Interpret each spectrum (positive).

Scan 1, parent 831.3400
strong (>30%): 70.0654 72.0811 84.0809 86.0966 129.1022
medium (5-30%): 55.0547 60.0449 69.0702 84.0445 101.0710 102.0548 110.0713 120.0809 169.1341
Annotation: Low-mass fragments fit 169.1341 C9H17N2O+, 129.1022 C6H13N2O+, 120.0809 C8H10N+, 110.0713 C5H8N3+, 102.0548 C4H8NO2+, 101.0710 C4H9N2O+, 86.0966 C5H12N+, 84.0809 C5H10N+, 84.0445 C4H6NO+, 72.0811 C4H10N+, 70.0654 C4H8N+, 69.0702 C5H9+, 60.0449 C2H6NO+, 55.0547 C4H7+. It comes off at 233 s.

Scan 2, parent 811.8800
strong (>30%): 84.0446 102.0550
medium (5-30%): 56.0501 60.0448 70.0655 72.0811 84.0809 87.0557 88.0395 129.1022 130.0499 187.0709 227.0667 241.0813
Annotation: Low-mass fragments fit 130.0499 C5H8NO3+, 102.0550 C4H8NO2+, 88.0395 C3H6NO2+, 87.0557 C3H7N2O+, 84.0809 C5H10N+, 84.0446 C4H6NO+, 72.0811 C4H10N+, 70.0655 C4H8N+, 60.0448 C2H6NO+, 56.0501 C3H6N+. It comes off at 167 s.

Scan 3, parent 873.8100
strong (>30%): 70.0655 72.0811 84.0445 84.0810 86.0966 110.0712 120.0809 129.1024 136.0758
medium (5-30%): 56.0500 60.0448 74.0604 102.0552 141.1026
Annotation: Low-mass fragments fit 141.1026 C7H13N2O+, 136.0758 C8H10NO+, 129.1024 C6H13N2O+, 120.0809 C8H10N+, 110.0712 C5H8N3+, 102.0552 C4H8NO2+, 86.0966 C5H12N+, 84.0810 C5H10N+, 84.0445 C4H6NO+, 74.0604 C3H8NO+, 72.0811 C4H10N+, 70.0655 C4H8N+, 60.0448 C2H6NO+, 56.0500 C3H6N+. It comes off at 258 s.

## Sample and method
Sample origin: Mus musculus
MS platform: Q Exactive
Preparation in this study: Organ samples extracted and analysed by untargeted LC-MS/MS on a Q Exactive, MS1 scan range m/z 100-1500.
Sex: female
Material: thymus
Dataset: ABX 3D Mouse Plates 22-28
MassIVE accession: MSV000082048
